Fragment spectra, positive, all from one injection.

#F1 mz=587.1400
top: 239.0702 [C15H11O3+] | mid: 139.0382 [C7H7O3+] 181.0494 [C9H9O4+] 240.0751 265.0482 283.0597 [C16H11O5+] 297.0757 [C17H13O5+] 311.0547 [C17H11O6+] 371.0780 | low: 163.0377 197.0618 213.0550 [C13H9O3+] 267.0640 299.0913 [C17H15O5+]
What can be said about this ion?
Best ion formula, uncertain: C28H27O14+. Confidence 0.54. Retention 4.0 min.

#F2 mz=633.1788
top: 633.1783 [precursor] | mid: 331.0992 [C12H20NaO9+] 631.1608 | low: 153.0180 [C7H5O4+] 177.0540 [C10H9O3+] 301.0688 [C14H14NaO6+] 302.0737 303.0866 [C16H15O6+] 304.0892 [C23H12O+•] 325.0727 377.0610 395.0645 476.1164 [C19H24O14+•] 483.1119
Which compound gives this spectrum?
The ion is C28H34NaO15+. Class: Flavonoids. Confidence 0.99. Retention 4.1 min.

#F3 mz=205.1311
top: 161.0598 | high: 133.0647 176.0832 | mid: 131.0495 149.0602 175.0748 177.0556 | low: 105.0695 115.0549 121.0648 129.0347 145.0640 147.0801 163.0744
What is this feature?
Formula: undetermined. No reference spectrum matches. Retention 4.2 min.

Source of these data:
Source given for the study: food metagenome
Acquired on: maXis
Preparation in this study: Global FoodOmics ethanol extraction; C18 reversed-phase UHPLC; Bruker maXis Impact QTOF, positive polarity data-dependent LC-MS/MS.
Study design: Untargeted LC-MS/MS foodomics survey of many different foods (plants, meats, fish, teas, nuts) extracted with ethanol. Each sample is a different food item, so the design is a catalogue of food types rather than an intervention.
Food type: Rosemary
Extract: ethanol
Method: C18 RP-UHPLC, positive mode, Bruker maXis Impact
Material: rosemary
Setting: food
Study: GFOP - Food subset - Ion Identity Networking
